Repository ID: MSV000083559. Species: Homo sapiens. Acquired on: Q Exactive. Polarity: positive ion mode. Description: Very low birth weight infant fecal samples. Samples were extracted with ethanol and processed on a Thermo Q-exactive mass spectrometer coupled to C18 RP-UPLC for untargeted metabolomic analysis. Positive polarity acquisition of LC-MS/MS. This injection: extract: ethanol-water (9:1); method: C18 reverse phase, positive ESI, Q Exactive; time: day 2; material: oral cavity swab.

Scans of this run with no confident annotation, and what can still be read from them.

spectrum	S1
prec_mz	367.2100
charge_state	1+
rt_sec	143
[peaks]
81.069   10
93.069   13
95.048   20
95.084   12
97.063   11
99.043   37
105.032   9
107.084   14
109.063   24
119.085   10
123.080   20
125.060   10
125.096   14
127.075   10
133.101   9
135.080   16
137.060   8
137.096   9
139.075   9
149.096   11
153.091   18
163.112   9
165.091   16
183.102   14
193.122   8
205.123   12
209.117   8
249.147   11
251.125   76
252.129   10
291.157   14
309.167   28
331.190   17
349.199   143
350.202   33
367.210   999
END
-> Best ion formula, uncertain: C18H32NaO6+.
Assigned peaks: 81.069 = C6H9+; 95.048 = C4H8NaO+; 97.063 = C4H10NaO+; 99.043 = C3H8NaO2+; 105.032 = C5H6NaO+; 109.063 = C5H10NaO+; 119.085 = C9H11+; 125.060 = C7H9O2+; 127.075 = C7H11O2+; 137.060 = C8H9O2+; 137.096 = C9H13O+; 139.075 = C8H11O2+; 153.091 = C9H13O2+; 163.112 = C11H15O+; 165.091 = C10H13O2+; 183.102 = C10H15O3+; 193.122 = C12H17O2+; 209.117 = C12H17O3+; 251.125 = C12H20NaO4+; 291.157 = C15H24NaO4+ loss of C3H8O2; 309.167 = C15H26NaO5+ loss of C3H6O; 349.199 = C18H30NaO5+ loss of H2O; 367.210 = C18H32NaO6+ (precursor)

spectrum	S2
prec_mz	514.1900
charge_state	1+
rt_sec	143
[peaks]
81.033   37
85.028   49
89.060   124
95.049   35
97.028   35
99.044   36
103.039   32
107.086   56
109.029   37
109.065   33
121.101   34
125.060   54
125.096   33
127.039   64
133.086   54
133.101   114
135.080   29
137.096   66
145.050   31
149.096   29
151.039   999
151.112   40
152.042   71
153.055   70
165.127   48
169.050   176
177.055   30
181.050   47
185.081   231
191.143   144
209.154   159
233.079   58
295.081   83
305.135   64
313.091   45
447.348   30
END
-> Tentatively COc1cc(C(=O)OCC2OC(Oc3cc(OC)c(OC)c(OC)c3)C(O)C(O)C2O)ccc1O or a related isomer (C23H28O12, [M+NH4]+). Likely class: Tannins.
Structure candidates for C23H28O12 [M+NH4]+, most likely first: COc1cc(C(=O)OCC2OC(Oc3cc(OC)c(OC)c(OC)c3)C(O)C(O)C2O)ccc1O, p=0.11; other, p=0.89
Assigned peaks: 85.028 = C4H5O2+; 89.060 = C4H9O2+; 107.086 = C8H11+; 125.060 = C7H9O2+; 127.039 = C6H7O3+; 137.096 = C9H13O+; 151.039 = C8H7O3+; 151.112 = C10H15O+; 153.055 = C8H9O3+; 165.127 = C11H17O+; 169.050 = C8H9O4+; 181.050 = C9H9O4+; 185.081 = C9H13O4+; 191.143 = C13H19O+; 209.154 = C13H21O2+; 295.081 = C14H15O7+; 313.091 = C14H17O8+

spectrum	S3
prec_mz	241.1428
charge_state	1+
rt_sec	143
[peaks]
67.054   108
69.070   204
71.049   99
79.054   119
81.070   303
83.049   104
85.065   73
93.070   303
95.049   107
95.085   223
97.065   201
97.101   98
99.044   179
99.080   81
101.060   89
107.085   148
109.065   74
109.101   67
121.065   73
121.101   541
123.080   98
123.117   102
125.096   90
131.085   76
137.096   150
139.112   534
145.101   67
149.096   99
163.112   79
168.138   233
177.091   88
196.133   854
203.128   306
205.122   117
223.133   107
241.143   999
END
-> Best ion formula, uncertain: C13H21O4+.
Structure candidates for C13H20O4 [M+H]+, most likely first: bis(prop-2-enyl) heptanedioate, C=CCOC(=O)CCCCCC(=O)OCC=C, p=0.04; C#CCOC(=O)CCCCCCCCC(=O)O (in silico), p=0.03; 9-acetyloxynona-2,7-dienyl acetate, CC(=O)OCC=CCCCC=CCOC(C)=O, p=0.03; other, p=0.90
Assigned peaks: 67.054 = C5H7+; 69.070 = C5H9+; 71.049 = C4H7O+; 79.054 = C6H7+; 81.070 = C6H9+; 83.049 = C5H7O+; 85.065 = C5H9O+; 93.070 = C7H9+; 95.049 = C6H7O+; 95.085 = C7H11+; 97.065 = C6H9O+; 97.101 = C7H13+; 99.044 = C5H7O2+; 99.080 = C6H11O+; 101.060 = C5H9O2+; 107.085 = C8H11+; 109.065 = C7H9O+; 109.101 = C8H13+; 121.065 = C8H9O+; 123.117 = C9H15+; 131.085 = C10H11+; 137.096 = C9H13O+; 139.112 = C9H15O+; 145.101 = C11H13+ loss of C2H8O4; 163.112 = C11H15O+ loss of C2H6O3; 177.091 = C11H13O2+ loss of C2H8O2; 203.128 = C10H19O4+ loss of C3H2; 205.122 = C13H17O2+ loss of 2 H2O; 223.133 = C13H19O3+ loss of H2O; 241.143 = C13H21O4+ (precursor)

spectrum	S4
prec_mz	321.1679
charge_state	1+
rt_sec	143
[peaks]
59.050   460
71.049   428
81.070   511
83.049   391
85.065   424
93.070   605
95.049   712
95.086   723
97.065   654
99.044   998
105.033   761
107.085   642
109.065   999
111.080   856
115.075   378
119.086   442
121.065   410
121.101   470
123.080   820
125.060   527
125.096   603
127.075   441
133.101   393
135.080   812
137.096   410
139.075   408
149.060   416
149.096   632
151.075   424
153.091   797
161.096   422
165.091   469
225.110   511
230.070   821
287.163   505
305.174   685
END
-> Best ion formula, uncertain: C18H25O5+. This ion alone may not settle the call.
Assigned peaks: 59.050 = C3H7O+; 71.049 = C4H7O+; 81.070 = C6H9+; 83.049 = C5H7O+; 85.065 = C5H9O+; 93.070 = C7H9+; 95.049 = C6H7O+; 95.086 = C7H11+; 97.065 = C6H9O+; 99.044 = C5H7O2+; 105.033 = C7H5O+; 107.085 = C8H11+; 109.065 = C7H9O+; 111.080 = C7H11O+; 115.075 = C6H11O2+; 119.086 = C9H11+; 121.065 = C8H9O+; 125.060 = C7H9O2+; 127.075 = C7H11O2+; 137.096 = C9H13O+; 139.075 = C8H11O2+; 149.060 = C9H9O2+; 151.075 = C9H11O2+; 153.091 = C9H13O2+; 161.096 = C11H13O+; 165.091 = C10H13O2+

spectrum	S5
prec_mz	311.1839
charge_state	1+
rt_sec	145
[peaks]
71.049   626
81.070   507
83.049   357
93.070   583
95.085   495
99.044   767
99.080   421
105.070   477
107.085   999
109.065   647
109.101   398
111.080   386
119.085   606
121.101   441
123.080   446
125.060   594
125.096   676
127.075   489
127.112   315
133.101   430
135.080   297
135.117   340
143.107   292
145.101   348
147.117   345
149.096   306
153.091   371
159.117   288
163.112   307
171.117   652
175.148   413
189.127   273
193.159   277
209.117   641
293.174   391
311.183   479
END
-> Best ion formula, uncertain: C17H27O5+. A better scan would help confirm this.
Assigned peaks: 71.049 = C4H7O+; 81.070 = C6H9+; 83.049 = C5H7O+; 93.070 = C7H9+; 95.085 = C7H11+; 99.044 = C5H7O2+; 99.080 = C6H11O+; 105.070 = C8H9+; 107.085 = C8H11+; 109.065 = C7H9O+; 109.101 = C8H13+; 111.080 = C7H11O+; 119.085 = C9H11+; 125.060 = C7H9O2+; 127.075 = C7H11O2+; 127.112 = C8H15O+; 135.117 = C10H15+; 143.107 = C8H15O2+; 145.101 = C11H13+; 147.117 = C11H15+; 153.091 = C9H13O2+; 159.117 = C12H15+; 163.112 = C11H15O+; 171.117 = C13H15+; 175.148 = C13H19+; 189.127 = C13H17O+; 193.159 = C13H21O+; 209.117 = C12H17O3+; 293.174 = C17H25O4+ loss of H2O; 311.183 = C17H27O5+ (precursor)

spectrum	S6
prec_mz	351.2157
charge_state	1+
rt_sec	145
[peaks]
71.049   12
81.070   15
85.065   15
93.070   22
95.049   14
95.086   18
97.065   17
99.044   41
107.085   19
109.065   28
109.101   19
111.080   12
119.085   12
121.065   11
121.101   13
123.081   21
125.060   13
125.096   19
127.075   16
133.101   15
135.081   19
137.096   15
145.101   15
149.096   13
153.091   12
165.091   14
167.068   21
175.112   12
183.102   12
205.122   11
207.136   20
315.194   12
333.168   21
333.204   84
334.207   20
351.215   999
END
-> The ion is C18H32NaO5+. A better scan would help confirm this.
Assigned peaks: 71.049 = C4H7O+; 81.070 = C6H9+; 85.065 = C5H9O+; 93.070 = C7H9+; 95.049 = C6H7O+; 95.086 = C7H11+; 97.065 = C6H9O+; 99.044 = C5H7O2+; 107.085 = C8H11+; 109.065 = C7H9O+; 109.101 = C8H13+; 111.080 = C7H11O+; 119.085 = C9H11+; 121.065 = C8H9O+; 125.060 = C7H9O2+; 127.075 = C7H11O2+; 137.096 = C9H13O+; 145.101 = C11H13+; 153.091 = C9H13O2+; 165.091 = C10H13O2+; 167.068 = C7H12NaO3+; 175.112 = C12H15O+; 183.102 = C10H15O3+; 207.136 = C11H20NaO2+; 333.204 = C18H30NaO4+ loss of H2O; 351.215 = C18H32NaO5+ (precursor)

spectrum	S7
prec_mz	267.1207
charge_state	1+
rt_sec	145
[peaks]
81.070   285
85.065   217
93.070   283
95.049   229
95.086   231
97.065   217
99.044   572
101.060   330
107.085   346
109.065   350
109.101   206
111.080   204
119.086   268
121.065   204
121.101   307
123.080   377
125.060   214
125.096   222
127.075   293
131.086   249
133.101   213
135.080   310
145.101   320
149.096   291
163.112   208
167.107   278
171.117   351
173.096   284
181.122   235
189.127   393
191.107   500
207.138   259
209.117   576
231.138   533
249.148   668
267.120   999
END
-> Ion C12H20NaO5+, likely [M+Na]+ of C12H20O5; structure open.
Assigned peaks: 81.070 = C6H9+; 85.065 = C5H9O+; 93.070 = C7H9+; 95.049 = C6H7O+; 95.086 = C7H11+; 97.065 = C6H9O+; 99.044 = C5H7O2+; 101.060 = C5H9O2+; 107.085 = C8H11+; 109.065 = C7H9O+; 109.101 = C8H13+; 111.080 = C7H11O+; 119.086 = C9H11+; 121.065 = C8H9O+; 125.060 = C7H9O2+; 127.075 = C7H11O2+; 131.086 = C10H11+; 145.101 = C11H13+; 163.112 = C11H15O+; 167.107 = C10H15O2+; 173.096 = C12H13O+ loss of H7NaO4; 181.122 = C11H17O2+ loss of CH3NaO3; 191.107 = C12H15O2+ loss of H5NaO3; 209.117 = C12H17O3+ loss of H3NaO2; 267.120 = C12H20NaO5+ (precursor)

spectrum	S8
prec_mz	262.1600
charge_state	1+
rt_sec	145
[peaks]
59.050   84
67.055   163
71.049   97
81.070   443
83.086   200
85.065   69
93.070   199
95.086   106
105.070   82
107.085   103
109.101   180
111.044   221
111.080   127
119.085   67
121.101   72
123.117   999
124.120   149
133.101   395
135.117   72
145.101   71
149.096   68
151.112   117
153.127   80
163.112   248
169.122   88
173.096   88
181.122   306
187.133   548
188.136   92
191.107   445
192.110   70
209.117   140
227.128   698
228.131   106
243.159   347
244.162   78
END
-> Fragments with one fitting formula: 123.117 C9H15+, 109.101 C8H13+, 105.070 C8H9+, 95.086 C7H11+, 83.086 C6H11+, 81.070 C6H9+, 67.055 C5H7+, 59.050 C3H7O+.

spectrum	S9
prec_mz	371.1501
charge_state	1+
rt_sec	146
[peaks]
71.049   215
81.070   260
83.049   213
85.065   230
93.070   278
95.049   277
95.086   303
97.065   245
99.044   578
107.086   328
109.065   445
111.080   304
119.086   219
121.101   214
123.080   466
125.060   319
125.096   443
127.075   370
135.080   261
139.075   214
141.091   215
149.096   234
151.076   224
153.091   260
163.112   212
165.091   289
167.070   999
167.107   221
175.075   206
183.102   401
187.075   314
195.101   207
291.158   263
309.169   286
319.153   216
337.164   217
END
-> Best ion formula, uncertain: C21H23O6+. A better scan would help confirm this.
Structure candidates for C21H24O7 [M+H-H2O]+, most likely first: Simulanol, COc1cc(C2Oc3c(OC)cc(C=CCO)cc3C2CO)cc(OC)c1O, p=0.14; other, p=0.86
Assigned peaks: 71.049 = C4H7O+; 81.070 = C6H9+; 83.049 = C5H7O+; 85.065 = C5H9O+; 93.070 = C7H9+; 95.049 = C6H7O+; 95.086 = C7H11+; 97.065 = C6H9O+; 99.044 = C5H7O2+; 107.086 = C8H11+; 109.065 = C7H9O+; 111.080 = C7H11O+; 119.086 = C9H11+; 125.060 = C7H9O2+; 127.075 = C7H11O2+; 139.075 = C8H11O2+; 141.091 = C8H13O2+; 151.076 = C9H11O2+; 153.091 = C9H13O2+; 163.112 = C11H15O+; 165.091 = C10H13O2+; 167.070 = C9H11O3+; 167.107 = C10H15O2+; 175.075 = C11H11O2+; 183.102 = C10H15O3+; 187.075 = C12H11O2+; 195.101 = C11H15O3+

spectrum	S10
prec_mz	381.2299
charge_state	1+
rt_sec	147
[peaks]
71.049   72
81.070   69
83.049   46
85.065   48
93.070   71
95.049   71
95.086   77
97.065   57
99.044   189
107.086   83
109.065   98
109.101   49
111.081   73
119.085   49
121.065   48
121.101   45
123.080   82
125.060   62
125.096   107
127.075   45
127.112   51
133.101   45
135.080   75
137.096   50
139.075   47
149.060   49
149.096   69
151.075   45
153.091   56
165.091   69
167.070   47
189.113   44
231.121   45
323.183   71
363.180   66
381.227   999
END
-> Best ion formula, uncertain: C21H33O6+.
Assigned peaks: 71.049 = C4H7O+; 81.070 = C6H9+; 83.049 = C5H7O+; 85.065 = C5H9O+; 93.070 = C7H9+; 95.049 = C6H7O+; 95.086 = C7H11+; 97.065 = C6H9O+; 99.044 = C5H7O2+; 107.086 = C8H11+; 109.065 = C7H9O+; 109.101 = C8H13+; 111.081 = C7H11O+; 119.085 = C9H11+; 121.065 = C8H9O+; 125.060 = C7H9O2+; 127.075 = C7H11O2+; 127.112 = C8H15O+; 137.096 = C9H13O+; 139.075 = C8H11O2+; 149.060 = C9H9O2+; 151.075 = C9H11O2+; 153.091 = C9H13O2+; 165.091 = C10H13O2+; 167.070 = C9H11O3+; 189.113 = C9H17O4+; 231.121 = C11H19O5+; 381.227 = C21H33O6+ (precursor)

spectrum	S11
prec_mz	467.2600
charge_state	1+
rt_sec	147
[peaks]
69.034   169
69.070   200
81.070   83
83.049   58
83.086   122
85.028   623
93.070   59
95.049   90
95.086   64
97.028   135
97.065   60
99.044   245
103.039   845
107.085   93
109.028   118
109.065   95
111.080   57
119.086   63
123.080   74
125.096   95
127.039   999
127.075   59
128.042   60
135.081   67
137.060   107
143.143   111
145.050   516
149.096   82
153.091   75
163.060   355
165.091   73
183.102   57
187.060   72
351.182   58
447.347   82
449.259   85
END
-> Fragments with one fitting formula: 119.086 C9H11+, 107.085 C8H11+, 103.039 C4H7O3+, 95.086 C7H11+, 93.070 C7H9+, 85.028 C4H5O2+, 83.086 C6H11+, 81.070 C6H9+, 69.070 C5H9+.

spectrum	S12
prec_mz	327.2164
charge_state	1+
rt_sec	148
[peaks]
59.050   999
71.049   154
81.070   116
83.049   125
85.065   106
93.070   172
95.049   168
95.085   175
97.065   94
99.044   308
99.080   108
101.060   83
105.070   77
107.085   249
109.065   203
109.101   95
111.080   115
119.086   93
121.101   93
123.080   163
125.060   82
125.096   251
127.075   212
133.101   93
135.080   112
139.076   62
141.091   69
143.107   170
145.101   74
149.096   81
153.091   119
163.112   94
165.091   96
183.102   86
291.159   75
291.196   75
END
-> Ion C18H31O5+, likely [M+H]+ of C18H30O5; structure open.
Assigned peaks: 59.050 = C3H7O+; 71.049 = C4H7O+; 81.070 = C6H9+; 83.049 = C5H7O+; 85.065 = C5H9O+; 93.070 = C7H9+; 95.049 = C6H7O+; 95.085 = C7H11+; 97.065 = C6H9O+; 99.044 = C5H7O2+; 99.080 = C6H11O+; 101.060 = C5H9O2+; 105.070 = C8H9+; 107.085 = C8H11+; 109.065 = C7H9O+; 109.101 = C8H13+; 111.080 = C7H11O+; 119.086 = C9H11+; 125.060 = C7H9O2+; 127.075 = C7H11O2+; 139.076 = C8H11O2+; 141.091 = C8H13O2+; 143.107 = C8H15O2+; 145.101 = C11H13+; 153.091 = C9H13O2+; 163.112 = C11H15O+; 165.091 = C10H13O2+; 183.102 = C10H15O3+; 291.196 = C18H27O3+ loss of 2 H2O

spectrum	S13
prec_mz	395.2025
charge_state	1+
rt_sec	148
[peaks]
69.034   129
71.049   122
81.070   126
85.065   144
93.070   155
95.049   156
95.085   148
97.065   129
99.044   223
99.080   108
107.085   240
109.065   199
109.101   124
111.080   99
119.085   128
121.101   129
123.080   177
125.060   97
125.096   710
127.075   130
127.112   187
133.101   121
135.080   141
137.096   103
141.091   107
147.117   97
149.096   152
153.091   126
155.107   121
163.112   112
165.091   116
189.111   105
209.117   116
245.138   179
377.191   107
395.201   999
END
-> Best ion formula, uncertain: C19H32NaO7+. This ion alone may not settle the call.
Assigned peaks: 69.034 = C4H5O+; 71.049 = C4H7O+; 81.070 = C6H9+; 85.065 = C5H9O+; 93.070 = C7H9+; 95.049 = C6H7O+; 95.085 = C7H11+; 97.065 = C6H9O+; 99.044 = C5H7O2+; 99.080 = C6H11O+; 107.085 = C8H11+; 109.065 = C7H9O+; 109.101 = C8H13+; 111.080 = C7H11O+; 119.085 = C9H11+; 125.060 = C7H9O2+; 127.075 = C7H11O2+; 127.112 = C8H15O+; 137.096 = C9H13O+; 141.091 = C8H13O2+; 147.117 = C11H15+; 153.091 = C9H13O2+; 155.107 = C9H15O2+; 163.112 = C11H15O+; 165.091 = C10H13O2+; 189.111 = C9H17O4+; 209.117 = C12H17O3+; 377.191 = C19H30NaO6+ loss of H2O; 395.201 = C19H32NaO7+ (precursor)

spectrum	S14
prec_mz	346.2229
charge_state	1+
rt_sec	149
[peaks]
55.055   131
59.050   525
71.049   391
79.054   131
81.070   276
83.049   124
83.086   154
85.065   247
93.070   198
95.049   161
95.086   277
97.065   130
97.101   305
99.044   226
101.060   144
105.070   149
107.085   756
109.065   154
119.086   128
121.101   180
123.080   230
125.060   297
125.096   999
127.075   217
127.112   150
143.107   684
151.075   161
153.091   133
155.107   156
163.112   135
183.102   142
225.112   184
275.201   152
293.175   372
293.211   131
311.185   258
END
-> Ion C17H32NO6+, likely [M+NH4]+ of C17H28O6; structure open.
Assigned peaks: 55.055 = C4H7+; 59.050 = C3H7O+; 71.049 = C4H7O+; 79.054 = C6H7+; 81.070 = C6H9+; 83.049 = C5H7O+; 83.086 = C6H11+; 85.065 = C5H9O+; 93.070 = C7H9+; 95.049 = C6H7O+; 95.086 = C7H11+; 97.065 = C6H9O+; 97.101 = C7H13+; 99.044 = C5H7O2+; 101.060 = C5H9O2+; 105.070 = C8H9+; 107.085 = C8H11+; 109.065 = C7H9O+; 119.086 = C9H11+; 125.060 = C7H9O2+; 127.075 = C7H11O2+; 127.112 = C8H15O+; 143.107 = C8H15O2+; 151.075 = C9H11O2+; 153.091 = C9H13O2+; 155.107 = C9H15O2+; 163.112 = C11H15O+; 183.102 = C10H15O3+; 293.175 = C17H25O4+ loss of 2 H2O + NH3; 311.185 = C17H27O5+ loss of H2O + NH3

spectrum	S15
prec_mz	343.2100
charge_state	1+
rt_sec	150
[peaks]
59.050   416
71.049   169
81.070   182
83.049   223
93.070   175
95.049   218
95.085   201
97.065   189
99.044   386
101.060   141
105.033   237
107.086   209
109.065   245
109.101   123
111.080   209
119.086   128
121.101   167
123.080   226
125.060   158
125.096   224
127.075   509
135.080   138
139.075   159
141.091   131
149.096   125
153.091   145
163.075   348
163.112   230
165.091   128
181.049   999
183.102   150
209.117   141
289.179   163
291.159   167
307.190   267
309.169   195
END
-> Ion C18H31O6+, likely [M+H]+ of C18H30O6; structure open.
Assigned peaks: 59.050 = C3H7O+; 71.049 = C4H7O+; 81.070 = C6H9+; 83.049 = C5H7O+; 93.070 = C7H9+; 95.049 = C6H7O+; 95.085 = C7H11+; 97.065 = C6H9O+; 99.044 = C5H7O2+; 101.060 = C5H9O2+; 105.033 = C7H5O+; 107.086 = C8H11+; 109.065 = C7H9O+; 109.101 = C8H13+; 111.080 = C7H11O+; 119.086 = C9H11+; 125.060 = C7H9O2+; 127.075 = C7H11O2+; 139.075 = C8H11O2+; 141.091 = C8H13O2+; 153.091 = C9H13O2+; 163.075 = C10H11O2+; 163.112 = C11H15O+; 165.091 = C10H13O2+; 181.049 = C9H9O4+; 183.102 = C10H15O3+; 209.117 = C12H17O3+; 289.179 = C18H25O3+ loss of 3 H2O; 291.159 = C17H23O4+ loss of CH8O2; 307.190 = C18H27O4+ loss of 2 H2O; 309.169 = C17H25O5+ loss of CH6O

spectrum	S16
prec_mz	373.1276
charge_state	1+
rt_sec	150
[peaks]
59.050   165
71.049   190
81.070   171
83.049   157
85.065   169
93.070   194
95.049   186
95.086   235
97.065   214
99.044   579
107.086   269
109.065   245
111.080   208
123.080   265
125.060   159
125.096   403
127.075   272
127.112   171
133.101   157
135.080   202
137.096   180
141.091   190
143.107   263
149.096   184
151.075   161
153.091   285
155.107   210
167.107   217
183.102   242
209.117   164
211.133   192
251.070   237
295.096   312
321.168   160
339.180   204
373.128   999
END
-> Ranked ion formulas (unconfirmed): C20H21O7+, score 0.58. Assuming C20H21O7+: peaks explained: 295.096 C18H15O4+, 251.070 C16H11O3+, 209.117 C12H17O3+, 183.102 C10H15O3+, 167.107 C10H15O2+, 155.107 C9H15O2+, 153.091 C9H13O2+, 151.075 C9H11O2+, 143.107 C8H15O2+, 141.091 C8H13O2+, 137.096 C9H13O+, 127.112 C8H15O+, 127.075 C7H11O2+, 125.060 C7H9O2+, 111.080 C7H11O+, 109.065 C7H9O+, 107.086 C8H11+, 99.044 C5H7O2+, 97.065 C6H9O+, 95.086 C7H11+, 95.049 C6H7O+, 93.070 C7H9+, 85.065 C5H9O+, 83.049 C5H7O+, 81.070 C6H9+, 71.049 C4H7O+, 59.050 C3H7O+.
